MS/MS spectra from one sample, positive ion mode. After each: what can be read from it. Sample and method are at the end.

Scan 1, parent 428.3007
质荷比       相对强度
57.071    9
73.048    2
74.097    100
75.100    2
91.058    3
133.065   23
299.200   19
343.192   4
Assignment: Best ion formula, uncertain: C23H42NO6+. Elutes at 415 s.
Peaks:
- m/z 57.071 C4H9+
- m/z 74.097 C4H12N+
- m/z 133.065 C9H9O+

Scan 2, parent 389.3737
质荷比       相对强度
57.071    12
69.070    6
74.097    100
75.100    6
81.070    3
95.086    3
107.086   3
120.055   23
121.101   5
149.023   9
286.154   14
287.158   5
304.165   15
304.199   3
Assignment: Tentative formulas, best first: C22H49N2O3+ (score 0.41, explains 43%). Low-mass fragments fit 74.097 C4H12N+, 69.070 C5H9+, 57.071 C4H9+. Elutes at 418 s.

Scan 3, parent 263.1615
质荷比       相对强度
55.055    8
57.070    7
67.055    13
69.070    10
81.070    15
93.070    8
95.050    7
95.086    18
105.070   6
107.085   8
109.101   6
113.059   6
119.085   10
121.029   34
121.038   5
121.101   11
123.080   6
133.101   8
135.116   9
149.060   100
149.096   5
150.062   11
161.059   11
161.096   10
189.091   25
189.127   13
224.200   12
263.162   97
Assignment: The ion is C14H24NaO3+. Another ion of the same compound would help confirm this. Elutes at 420 s.

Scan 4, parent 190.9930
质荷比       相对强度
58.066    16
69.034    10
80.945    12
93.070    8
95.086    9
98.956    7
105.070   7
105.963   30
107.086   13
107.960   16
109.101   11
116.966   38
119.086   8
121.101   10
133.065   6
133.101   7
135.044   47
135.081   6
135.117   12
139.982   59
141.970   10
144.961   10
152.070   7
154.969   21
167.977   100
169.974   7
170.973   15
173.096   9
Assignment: Reads as inorganic or metal-containing ion. Elutes at 422 s.

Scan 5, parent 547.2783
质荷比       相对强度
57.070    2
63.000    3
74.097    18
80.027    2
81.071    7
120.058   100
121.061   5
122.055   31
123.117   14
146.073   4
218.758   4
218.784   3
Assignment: Low-mass fragments fit 123.117 C9H15+, 81.071 C6H9+, 74.097 C4H12N+. Elutes at 423 s.

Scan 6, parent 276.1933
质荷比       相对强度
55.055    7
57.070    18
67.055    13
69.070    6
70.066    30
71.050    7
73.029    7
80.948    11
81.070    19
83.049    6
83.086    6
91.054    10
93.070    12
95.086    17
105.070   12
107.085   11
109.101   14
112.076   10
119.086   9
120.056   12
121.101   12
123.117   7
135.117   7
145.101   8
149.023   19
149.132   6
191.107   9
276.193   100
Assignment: Low-mass fragments fit 123.117 C9H15+, 112.076 C6H10NO+, 109.101 C8H13+, 95.086 C7H11+, 93.070 C7H9+, 83.086 C6H11+, 83.049 C5H7O+, 81.070 C6H9+, 73.029 C3H5O2+, 71.050 C4H7O+, 70.066 C4H8N+, 69.070 C5H9+, 67.055 C5H7+, 57.070 C4H9+, 55.055 C4H7+. Elutes at 423 s.

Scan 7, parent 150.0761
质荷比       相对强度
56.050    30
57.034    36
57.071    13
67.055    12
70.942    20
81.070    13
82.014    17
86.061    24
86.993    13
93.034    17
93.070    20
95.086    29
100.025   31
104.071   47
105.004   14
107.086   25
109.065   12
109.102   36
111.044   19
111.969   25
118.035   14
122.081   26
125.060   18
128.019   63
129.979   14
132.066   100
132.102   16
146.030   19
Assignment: Ion C5H12NO4+, likely [M+H]+ of C5H11NO4; structure open. Some main peaks are unassigned, so the spectrum may be mixed. Elutes at 424 s.

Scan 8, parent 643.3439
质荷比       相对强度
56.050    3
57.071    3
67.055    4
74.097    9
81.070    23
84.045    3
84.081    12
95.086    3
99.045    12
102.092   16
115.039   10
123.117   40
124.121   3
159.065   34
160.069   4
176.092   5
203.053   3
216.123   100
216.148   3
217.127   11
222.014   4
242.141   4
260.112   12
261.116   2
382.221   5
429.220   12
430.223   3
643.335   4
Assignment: Low-mass fragments fit 123.117 C9H15+, 115.039 C5H7O3+, 102.092 C5H12NO+, 99.045 C5H7O2+, 84.081 C5H10N+, 81.070 C6H9+. Elutes at 425 s.

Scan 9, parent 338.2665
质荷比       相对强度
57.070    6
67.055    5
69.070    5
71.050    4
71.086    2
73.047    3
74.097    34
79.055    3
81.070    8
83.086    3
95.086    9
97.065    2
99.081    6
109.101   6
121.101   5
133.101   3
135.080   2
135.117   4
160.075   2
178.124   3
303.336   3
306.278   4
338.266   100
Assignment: Best ion formula, uncertain: C18H37NNaO3+. Another ion of the same compound would help confirm this. Elutes at 425 s.
Peaks:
- m/z 57.070 C4H9+
- m/z 67.055 C5H7+
- m/z 69.070 C5H9+
- m/z 71.050 C4H7O+
- m/z 71.086 C5H11+
- m/z 74.097 C4H12N+
- m/z 79.055 C6H7+
- m/z 81.070 C6H9+
- m/z 83.086 C6H11+
- m/z 95.086 C7H11+
- m/z 97.065 C6H9O+
- m/z 99.081 C6H11O+
- m/z 109.101 C8H13+
- m/z 121.101 C9H13+
- m/z 133.101 C10H13+
- m/z 135.080 C9H11O+
- m/z 135.117 C10H15+
- m/z 338.266 C18H37NNaO3+ precursor

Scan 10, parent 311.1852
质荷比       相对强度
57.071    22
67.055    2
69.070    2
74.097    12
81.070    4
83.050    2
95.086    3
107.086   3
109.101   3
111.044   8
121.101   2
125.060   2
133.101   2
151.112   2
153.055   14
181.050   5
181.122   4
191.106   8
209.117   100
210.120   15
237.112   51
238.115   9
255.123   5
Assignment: Ion C17H27O5+, likely [M+H]+ of C17H26O5; structure open. Elutes at 425 s.
Peaks:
- m/z 57.071 C4H9+
- m/z 111.044 C6H7O2+
- m/z 153.055 C8H9O3+
- m/z 181.050 C9H9O4+
- m/z 191.106 C12H15O2+
- m/z 209.117 C12H17O3+
- m/z 237.112 C13H17O4+ (loss of C4H10O)
- m/z 255.123 C13H19O5+ (loss of C4H8)

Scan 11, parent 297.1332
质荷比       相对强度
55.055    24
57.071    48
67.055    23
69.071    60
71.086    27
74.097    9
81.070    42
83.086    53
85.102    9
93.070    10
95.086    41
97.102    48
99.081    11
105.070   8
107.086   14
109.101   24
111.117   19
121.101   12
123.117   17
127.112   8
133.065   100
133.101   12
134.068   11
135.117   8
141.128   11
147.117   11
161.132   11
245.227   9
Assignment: Ion C15H21O6+, likely [M+H]+ of C15H20O6; structure open. Elutes at 429 s.
Peaks:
- m/z 55.055 C4H7+
- m/z 57.071 C4H9+
- m/z 67.055 C5H7+
- m/z 69.071 C5H9+
- m/z 71.086 C5H11+
- m/z 81.070 C6H9+
- m/z 83.086 C6H11+
- m/z 85.102 C6H13+
- m/z 93.070 C7H9+
- m/z 95.086 C7H11+
- m/z 97.102 C7H13+
- m/z 99.081 C6H11O+
- m/z 105.070 C8H9+
- m/z 107.086 C8H11+
- m/z 109.101 C8H13+
- m/z 111.117 C8H15+
- m/z 121.101 C9H13+
- m/z 123.117 C9H15+
- m/z 127.112 C8H15O+
- m/z 133.065 C9H9O+
- m/z 133.101 C10H13+
- m/z 135.117 C10H15+
- m/z 141.128 C9H17O+
- m/z 147.117 C11H15+
- m/z 161.132 C12H17+

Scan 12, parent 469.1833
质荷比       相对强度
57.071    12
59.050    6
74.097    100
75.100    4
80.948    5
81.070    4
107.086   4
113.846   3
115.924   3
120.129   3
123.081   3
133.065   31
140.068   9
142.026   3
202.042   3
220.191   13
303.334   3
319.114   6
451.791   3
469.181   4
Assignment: Low-mass fragments fit 133.065 C9H9O+, 74.097 C4H12N+. Elutes at 429 s.

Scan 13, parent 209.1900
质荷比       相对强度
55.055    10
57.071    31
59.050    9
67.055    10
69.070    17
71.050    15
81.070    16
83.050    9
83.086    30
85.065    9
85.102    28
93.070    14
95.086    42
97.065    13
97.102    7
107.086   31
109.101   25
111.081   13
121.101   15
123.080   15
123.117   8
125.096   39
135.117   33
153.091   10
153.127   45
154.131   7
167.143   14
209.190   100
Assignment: The ion is C14H25O+. Elutes at 431 s.
Peaks:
- m/z 55.055 C4H7+
- m/z 57.071 C4H9+
- m/z 59.050 C3H7O+
- m/z 67.055 C5H7+
- m/z 69.070 C5H9+
- m/z 71.050 C4H7O+
- m/z 81.070 C6H9+
- m/z 83.050 C5H7O+
- m/z 83.086 C6H11+
- m/z 85.065 C5H9O+
- m/z 85.102 C6H13+
- m/z 93.070 C7H9+
- m/z 95.086 C7H11+
- m/z 97.065 C6H9O+
- m/z 97.102 C7H13+
- m/z 107.086 C8H11+
- m/z 109.101 C8H13+
- m/z 111.081 C7H11O+ (loss of C7H14)
- m/z 121.101 C9H13+ (loss of C5H12O)
- m/z 123.080 C8H11O+ (loss of C6H14)
- m/z 123.117 C9H15+ (loss of C5H10O)
- m/z 125.096 C8H13O+ (loss of C6H12)
- m/z 135.117 C10H15+ (loss of C4H10O)
- m/z 153.127 C10H17O+ (loss of C4H8)
- m/z 167.143 C11H19O+ (loss of C3H6)
- m/z 209.190 C14H25O+ precursor
Candidates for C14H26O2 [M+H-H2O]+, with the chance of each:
- 2,4,7,9-Tetramethyl-5-decyne-4,7-diol, CC(C)CC(C)(O)C#CC(C)(O)CC(C)C: 30%
- not listed: 70%

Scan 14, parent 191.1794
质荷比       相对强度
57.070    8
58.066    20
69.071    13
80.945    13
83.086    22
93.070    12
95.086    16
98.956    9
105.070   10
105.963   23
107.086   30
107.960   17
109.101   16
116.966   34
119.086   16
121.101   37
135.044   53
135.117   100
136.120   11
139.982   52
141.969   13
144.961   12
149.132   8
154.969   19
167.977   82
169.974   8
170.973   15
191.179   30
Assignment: Best ion formula, uncertain: C14H23+. Some main peaks are unassigned, so the spectrum may be mixed. Elutes at 431 s.

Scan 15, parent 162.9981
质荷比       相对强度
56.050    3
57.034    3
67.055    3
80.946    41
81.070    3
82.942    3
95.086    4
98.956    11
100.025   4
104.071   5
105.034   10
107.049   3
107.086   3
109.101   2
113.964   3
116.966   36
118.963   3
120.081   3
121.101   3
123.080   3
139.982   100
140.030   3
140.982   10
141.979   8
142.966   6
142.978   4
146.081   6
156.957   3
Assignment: Reads as inorganic or metal-containing ion. Elutes at 431 s.

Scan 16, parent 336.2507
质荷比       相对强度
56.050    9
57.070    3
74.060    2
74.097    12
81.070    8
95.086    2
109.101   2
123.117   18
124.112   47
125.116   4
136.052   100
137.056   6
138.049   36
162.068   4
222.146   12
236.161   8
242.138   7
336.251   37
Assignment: The ion is C18H35NNaO3+. Another ion of the same compound would help confirm this. Elutes at 433 s.

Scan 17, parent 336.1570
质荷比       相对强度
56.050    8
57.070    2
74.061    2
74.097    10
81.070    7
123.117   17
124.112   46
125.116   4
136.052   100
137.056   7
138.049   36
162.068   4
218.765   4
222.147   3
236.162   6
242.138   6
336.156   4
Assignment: Best ion formula, uncertain: C15H27ClNO5+. Elutes at 434 s.
Peaks:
- m/z 56.050 C3H6N+
- m/z 74.097 C4H12N+
- m/z 81.070 C6H9+
- m/z 123.117 C9H15+
- m/z 124.112 C8H14N+
- m/z 136.052 C5H11ClNO+
- m/z 162.068 C7H13ClNO+
- m/z 336.156 C15H27ClNO5+ precursor
Candidates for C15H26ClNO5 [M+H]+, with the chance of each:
- CC1(C)CC(OC(=O)CCC(=O)O)CC(C)(C)N1OCCCl (in silico): 15%
- not listed: 85%

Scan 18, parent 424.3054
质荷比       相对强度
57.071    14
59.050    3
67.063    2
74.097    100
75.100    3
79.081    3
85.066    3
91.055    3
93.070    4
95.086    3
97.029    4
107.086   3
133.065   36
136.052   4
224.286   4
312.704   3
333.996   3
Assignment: The ion is C24H42NO5+. A better scan would help confirm this. Elutes at 436 s.
Peaks:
- m/z 57.071 C4H9+
- m/z 97.029 C5H5O2+
- m/z 133.065 C9H9O+

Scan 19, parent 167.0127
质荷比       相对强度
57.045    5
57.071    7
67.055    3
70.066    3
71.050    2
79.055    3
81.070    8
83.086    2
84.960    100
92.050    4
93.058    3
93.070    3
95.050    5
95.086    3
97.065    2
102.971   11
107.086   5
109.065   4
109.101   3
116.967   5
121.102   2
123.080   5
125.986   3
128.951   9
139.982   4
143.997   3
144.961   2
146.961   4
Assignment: Reads as inorganic or metal-containing ion. A better scan would help confirm this. Elutes at 440 s.

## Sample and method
Source given for the study: environmental samples
MS platform: Q Exactive HF
Preparation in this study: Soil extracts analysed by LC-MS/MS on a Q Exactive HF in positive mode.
Method: positive mode LC-MS/MS, Q Exactive HF
Material: forest soil
Setting: forest
Dataset: Tuebingen Forest Soil Meta-Metabolome
Keywords: Soil, Meta-Metabolome
